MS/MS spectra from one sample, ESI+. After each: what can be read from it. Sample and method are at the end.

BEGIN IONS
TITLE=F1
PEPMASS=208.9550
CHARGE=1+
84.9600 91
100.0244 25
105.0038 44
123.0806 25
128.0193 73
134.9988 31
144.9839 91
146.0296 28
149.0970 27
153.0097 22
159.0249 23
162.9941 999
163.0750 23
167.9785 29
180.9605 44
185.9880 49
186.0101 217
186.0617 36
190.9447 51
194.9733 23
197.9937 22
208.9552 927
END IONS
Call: Likely inorganic or metal-containing ion. A better scan would help confirm this. Elutes at 33 s.

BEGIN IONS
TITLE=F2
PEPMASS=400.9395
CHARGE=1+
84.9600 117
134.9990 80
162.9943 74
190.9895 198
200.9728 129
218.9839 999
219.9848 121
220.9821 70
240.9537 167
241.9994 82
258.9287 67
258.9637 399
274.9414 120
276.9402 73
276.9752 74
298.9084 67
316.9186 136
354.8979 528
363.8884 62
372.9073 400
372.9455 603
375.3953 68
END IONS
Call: Likely inorganic or metal-containing ion. Elutes at 35 s.

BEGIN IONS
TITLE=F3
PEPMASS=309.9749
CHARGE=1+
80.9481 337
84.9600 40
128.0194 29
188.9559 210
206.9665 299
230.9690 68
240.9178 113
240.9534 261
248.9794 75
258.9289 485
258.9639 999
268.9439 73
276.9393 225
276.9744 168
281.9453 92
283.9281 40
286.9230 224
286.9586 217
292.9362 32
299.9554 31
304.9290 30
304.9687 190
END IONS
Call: Likely inorganic or metal-containing ion. Elutes at 36 s.

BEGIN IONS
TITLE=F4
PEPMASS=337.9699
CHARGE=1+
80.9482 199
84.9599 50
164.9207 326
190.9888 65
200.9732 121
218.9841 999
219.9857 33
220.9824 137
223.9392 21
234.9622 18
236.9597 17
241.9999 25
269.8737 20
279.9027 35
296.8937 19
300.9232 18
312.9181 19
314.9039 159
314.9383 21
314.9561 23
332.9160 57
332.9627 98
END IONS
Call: Likely inorganic or metal-containing ion. Elutes at 36 s.

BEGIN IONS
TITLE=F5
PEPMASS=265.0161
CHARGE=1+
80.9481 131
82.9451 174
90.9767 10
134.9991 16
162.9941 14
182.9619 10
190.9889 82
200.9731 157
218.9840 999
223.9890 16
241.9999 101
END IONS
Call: Likely inorganic or metal-containing ion. Elutes at 36 s.

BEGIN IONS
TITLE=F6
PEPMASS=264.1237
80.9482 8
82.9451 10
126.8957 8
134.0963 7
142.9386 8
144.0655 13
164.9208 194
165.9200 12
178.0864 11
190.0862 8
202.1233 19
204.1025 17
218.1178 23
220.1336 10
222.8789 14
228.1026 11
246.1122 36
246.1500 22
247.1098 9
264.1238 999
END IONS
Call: Tentative composition C14H18NO4+. A better scan would help confirm this. Elutes at 43 s.

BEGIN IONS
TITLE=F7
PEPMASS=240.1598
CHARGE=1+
80.9480 6
94.0650 6 C6H8N+
96.0810 5 C6H10N+
166.1226 5 C10H16NO+ (loss of C3H6O2)
176.1069 6 C11H14NO+ (loss of C2H8O2)
178.0864 7 C10H12NO2+ (loss of C3H10O)
180.1019 16 C10H14NO2+ (loss of C3H8O)
180.1383 11 C11H18NO+ (loss of C2H4O2)
181.0976 5
182.0813 12 C9H12NO3+ (loss of C4H10)
182.1172 8 C10H16NO2+ (loss of C3H6O)
194.0802 5
194.1173 7 C11H16NO2+ (loss of C2H6O)
196.1326 6 C11H18NO2+ (loss of C2H4O)
216.9002 8
222.0765 16
222.1125 9
222.1484 30 C13H20NO2+ (loss of H2O)
223.1078 8
240.1592 999 C13H22NO3+ precursor
END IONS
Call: Likely formula C13H21NO3 ([M+H]+, ion C13H22NO3+). Elutes at 44 s.
Ranked candidates for C13H21NO3 [M+H]+: isoetharine, CCC(NC(C)C)C(O)c1ccc(O)c(O)c1 (0.20); 2-(hept-6-ynoylamino)-4-methylpentanoic acid, C#CCCCCC(=O)NC(CC(C)C)C(=O)O (0.03); not listed (0.77)

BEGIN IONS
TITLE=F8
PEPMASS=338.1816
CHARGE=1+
85.0287 255 C4H5O2+
87.0442 189 C4H7O2+
88.0760 383 C4H10NO+
98.0602 196 C5H8NO+
99.0442 152 C5H7O2+
100.0758 124 C5H10NO+
102.0551 181 C4H8NO2+
111.0441 158 C6H7O2+
112.0759 184 C6H10NO+
118.0861 207 C5H12NO2+
129.0546 124 C6H9O3+
130.0862 143 C6H12NO2+
132.1019 140 C6H14NO2+
142.0863 160 C7H12NO2+
144.1021 232 C7H14NO2+
160.0968 436 C7H14NO3+
162.1128 187 C7H16NO3+
174.1128 999 C8H16NO3+
192.1232 698 C8H18NO4+
320.0830 301
320.1256 360
321.1112 132
END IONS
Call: Likely formula C14H27NO8 ([M+H]+, ion C14H28NO8+). Elutes at 54 s.

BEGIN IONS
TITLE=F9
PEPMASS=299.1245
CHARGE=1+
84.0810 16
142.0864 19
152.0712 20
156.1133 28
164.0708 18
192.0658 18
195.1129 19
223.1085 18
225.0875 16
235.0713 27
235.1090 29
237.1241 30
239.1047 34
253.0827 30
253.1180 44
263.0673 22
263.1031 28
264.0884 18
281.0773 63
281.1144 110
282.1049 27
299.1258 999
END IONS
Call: Neutral losses: H2O to 281.1144, CH2O2 to 253.1180, C2H6O to 253.0827, CH2O2 + H2O to 235.1090. Low-mass fragments fit 156.1133 C7H14N3O+, 152.0712 C8H10NO2+, 142.0864 C7H12NO2+, 84.0810 C5H10N+. Formula: undetermined. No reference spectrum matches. Elutes at 54 s.

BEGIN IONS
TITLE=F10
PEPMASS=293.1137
95.0492 16 C6H7O+
176.1076 14 C11H14NO+
203.1175 15 C12H15N2O+ (loss of C2H2O4)
204.1022 17 C12H14NO2+ (loss of C2H3NO3)
207.9829 21
215.0819 20 C12H11N2O2+ (loss of C2H6O3)
229.0975 15 C13H13N2O2+ (loss of CH2O2 + H2O)
230.0804 20 C13H12NO3+ (loss of CH5NO2)
231.1134 95 C13H15N2O2+ (loss of CH2O3)
232.0964 14 C13H14NO3+ (loss of CH3NO2)
233.0920 18 C12H13N2O3+ (loss of C2H4O2)
247.1089 47
247.1449 44
249.1236 239 C13H17N2O3+ (loss of CO2)
251.9731 35
257.0935 22
258.0720 14
275.0666 19
275.1030 132 C14H15N2O4+ (loss of H2O)
275.1390 58
276.0872 28 C14H14NO5+ (loss of NH3)
293.1140 999 C14H17N2O5+ precursor
END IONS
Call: Likely formula C14H16N2O5 ([M+H]+, ion C14H17N2O5+). Elutes at 74 s.

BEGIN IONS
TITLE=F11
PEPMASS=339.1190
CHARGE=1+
187.0747 43 C12H11O2+
204.1021 46 C12H14NO2+
232.0974 74 C13H14NO3+
233.0918 40 C12H13N2O3+
251.1028 45 C12H15N2O4+ (loss of C3H4O3)
259.1074 42 C14H15N2O3+ (loss of CH4O4)
260.0915 45 C14H14NO4+ (loss of CH5NO3)
275.1024 153 C14H15N2O4+ (loss of CH2O2 + H2O)
276.0870 53 C14H14NO5+ (loss of CH5NO2)
277.1184 96 C14H17N2O4+ (loss of CH2O3)
279.0978 53 C13H15N2O5+ (loss of C2H4O2)
293.1124 143 C14H17N2O5+ (loss of CH2O2)
294.0981 61 C14H16NO6+ (loss of CH3NO)
295.1295 43 C14H19N2O5+ (loss of CO2)
303.0968 139 C15H15N2O5+ (loss of 2 H2O)
304.0844 44
321.0695 68
321.1082 528 C15H17N2O6+ (loss of H2O)
321.1456 120
322.0944 115
322.1397 43
339.1183 999 C15H19N2O7+ precursor
END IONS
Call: Likely formula C15H18N2O7 ([M+H]+, ion C15H19N2O7+). Elutes at 79 s.

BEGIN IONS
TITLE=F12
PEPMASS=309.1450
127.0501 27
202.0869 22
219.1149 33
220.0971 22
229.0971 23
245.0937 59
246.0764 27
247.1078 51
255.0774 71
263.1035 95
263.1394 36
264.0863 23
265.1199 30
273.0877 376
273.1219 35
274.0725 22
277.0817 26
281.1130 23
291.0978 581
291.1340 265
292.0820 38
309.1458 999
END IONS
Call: Composition C15H21N2O5+; not identified further. A better scan would help confirm this. Elutes at 89 s.

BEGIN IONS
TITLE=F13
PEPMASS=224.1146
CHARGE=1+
97.0523 10
99.0442 22 C5H7O2+
110.0965 13
124.0756 10
136.0761 15
158.0602 10
164.0704 20
178.0497 11
178.0859 46 C8H10N4O+•
180.1017 10
181.0720 13
188.0708 14
191.0800 10
196.0967 12
206.0453 18
206.0812 97
206.0988 20
206.1181 32
206.1534 15
207.0764 9
209.0910 454 C8H11N5O2+•
224.1130 999 C9H14N5O2+ precursor
END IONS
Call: Tentative composition C9H14N5O2+. This spectrum alone may not be enough to confirm it. Elutes at 110 s.

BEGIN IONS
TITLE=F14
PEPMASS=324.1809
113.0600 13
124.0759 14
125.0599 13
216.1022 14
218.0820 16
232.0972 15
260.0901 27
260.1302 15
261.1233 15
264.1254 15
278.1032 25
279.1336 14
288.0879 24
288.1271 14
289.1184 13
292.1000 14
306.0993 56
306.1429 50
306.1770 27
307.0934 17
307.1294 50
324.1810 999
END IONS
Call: Composition C17H26NO5+; not identified further. This ion alone may not settle the call. Elutes at 139 s.

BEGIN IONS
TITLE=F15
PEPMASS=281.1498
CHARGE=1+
124.0760 26 C7H10NO+
174.0915 24 C11H12NO+
175.0748 17 C11H11O2+
192.1014 24 C11H14NO2+ (loss of C3H7NO2)
193.0983 24 C10H13N2O2+ (loss of C4H8O2)
195.1131 20 C10H15N2O2+ (loss of C4H6O2)
208.1337 22 C12H18NO2+ (loss of C2H3NO2)
217.1354 30
218.0816 17 C12H12NO3+ (loss of C2H9NO)
219.1495 27 C13H19N2O+ (loss of CH2O3)
220.0977 20 C12H14NO3+ (loss of C2H7NO)
220.1338 31 C13H18NO2+ (loss of CH3NO2)
227.1187 32 C14H15N2O+ (loss of 3 H2O)
235.1076 29 C12H15N2O3+ (loss of C2H6O)
235.1454 22
237.1246 22
245.1290 213 C14H17N2O2+ (loss of 2 H2O)
263.1034 87
263.1392 253 C14H19N2O3+ (loss of H2O)
264.0880 17
264.1212 28
281.1501 999 C14H21N2O4+ precursor
END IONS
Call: Composition C14H21N2O4+; not identified further. A better scan would help confirm this. Elutes at 152 s.

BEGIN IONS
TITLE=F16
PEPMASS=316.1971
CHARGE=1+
87.0442 999 C4H7O2+
89.0598 42 C4H9O2+
95.0491 14
113.0596 23
114.0915 57
131.0703 70 C6H11O3+
157.0865 30
175.0967 251
189.0912 15
207.1020 13
217.0872 14
235.0957 18
242.1391 16
252.9293 13
263.0928 24
263.1500 64 C12H23O6+ (loss of 2 H2O + NH3)
270.9390 17
280.0836 15
281.1025 36
298.0913 16
298.1284 14
299.1149 29
END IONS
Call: Tentative composition C12H30NO8+. Elutes at 159 s.

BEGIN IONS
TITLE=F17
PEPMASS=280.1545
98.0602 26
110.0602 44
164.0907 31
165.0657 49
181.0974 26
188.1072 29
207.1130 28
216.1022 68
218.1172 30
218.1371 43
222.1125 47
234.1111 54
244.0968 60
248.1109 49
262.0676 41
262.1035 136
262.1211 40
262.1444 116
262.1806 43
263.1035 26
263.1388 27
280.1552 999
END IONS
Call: Tentative composition C15H22NO4+. Elutes at 162 s.

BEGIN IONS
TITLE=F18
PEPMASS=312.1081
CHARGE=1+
124.0756 149 C7H10NO+
140.0705 124 C7H10NO2+
177.0909 132 C11H13O2+
202.0855 265 C12H12NO2+
204.1018 265 C12H14NO2+
206.0807 206 C11H12NO3+
220.0968 218 C12H14NO3+ (loss of C2H4O4)
230.0814 133 C13H12NO3+ (loss of CH6O4)
232.0968 520 C13H14NO3+ (loss of CH4O4)
234.0764 129 C12H12NO4+ (loss of C2H6O3)
248.0911 495 C13H14NO4+ (loss of CH2O2 + H2O)
250.1071 259 C13H16NO4+ (loss of CH2O3)
252.0864 136 C12H14NO5+ (loss of C2H4O2)
266.1005 417
276.0871 559 C14H14NO5+ (loss of 2 H2O)
276.1235 156
277.1122 137
294.0975 999 C14H16NO6+ (loss of H2O)
294.1356 387
294.1707 177
295.1286 525
312.1073 813 C14H18NO7+ precursor
END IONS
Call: Likely formula C14H17NO7 ([M+H]+, ion C14H18NO7+). Elutes at 169 s.

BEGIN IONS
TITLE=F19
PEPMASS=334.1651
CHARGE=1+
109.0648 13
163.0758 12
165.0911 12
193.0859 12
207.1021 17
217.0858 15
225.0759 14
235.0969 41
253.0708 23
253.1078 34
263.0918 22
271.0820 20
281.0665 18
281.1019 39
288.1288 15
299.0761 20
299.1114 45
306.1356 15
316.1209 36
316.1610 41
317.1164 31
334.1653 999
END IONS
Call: Tentative composition C18H24NO5+. Elutes at 176 s.

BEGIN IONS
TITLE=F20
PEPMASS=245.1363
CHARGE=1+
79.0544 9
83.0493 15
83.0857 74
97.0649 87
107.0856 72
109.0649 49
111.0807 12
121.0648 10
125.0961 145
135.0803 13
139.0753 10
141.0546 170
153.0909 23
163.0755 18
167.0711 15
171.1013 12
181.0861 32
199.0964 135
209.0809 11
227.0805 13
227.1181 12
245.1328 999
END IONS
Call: Low-mass fragments fit 171.1013 C9H15O3+, 107.0856 C8H11+, 83.0857 C6H11+, 79.0544 C6H7+. Formula: undetermined. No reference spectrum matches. Elutes at 193 s.

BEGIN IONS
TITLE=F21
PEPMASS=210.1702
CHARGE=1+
99.0806 64 C6H11O+
105.0702 42 C8H9+
107.0857 21
117.0911 999 C6H13O2+ (loss of C3H11NO2)
121.1015 22
126.0546 35
135.1017 31
136.0756 28
147.1168 34
150.0911 48
164.0702 38
164.1075 63
164.1436 42
168.1020 113
175.1332 62 C9H19O3+ (loss of H2O + NH3)
178.0862 81
192.0659 28
192.0849 71
192.1026 144
192.1382 99
192.1755 23
193.1436 474 C9H21O4+ (loss of NH3)
END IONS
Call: Likely formula C9H20O4 ([M+NH4]+, ion C9H24NO4+). A better scan would help confirm this. Elutes at 206 s.

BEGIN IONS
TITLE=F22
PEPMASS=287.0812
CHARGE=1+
79.0545 27
81.0701 78 C6H9+
97.0050 120 CH6O3P+
99.0805 75 C6H11O+
111.0206 38
135.0206 55 C4H8O3P+
177.0676 999 C7H14O3P+ from *CC1(CC)COP(C)(=O)OC1
223.0961 12
269.0932 25
287.0803 279 C9H21O6P2+ precursor
END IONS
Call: Likely CCC1(COP(C)(=O)OC)COP(C)(=O)OC1 (C9H20O6P2, [M+H]+). Elutes at 215 s.
Ranked candidates for C9H20O6P2 [M+H]+: CCC1(COP(C)(=O)OC)COP(C)(=O)OC1 (0.78); not listed (0.22)

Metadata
Source given for the study: environmental samples
Mass spectrometer: Q Exactive
Study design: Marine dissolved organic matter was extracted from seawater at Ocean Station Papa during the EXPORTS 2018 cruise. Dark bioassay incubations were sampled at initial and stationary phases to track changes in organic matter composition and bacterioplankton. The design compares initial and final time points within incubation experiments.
Sample: time: initial; setting: dark incubation experiment; material: seawater dissolved organic matter extract; extract: PPL solid-phase extraction, methanol eluate
Study: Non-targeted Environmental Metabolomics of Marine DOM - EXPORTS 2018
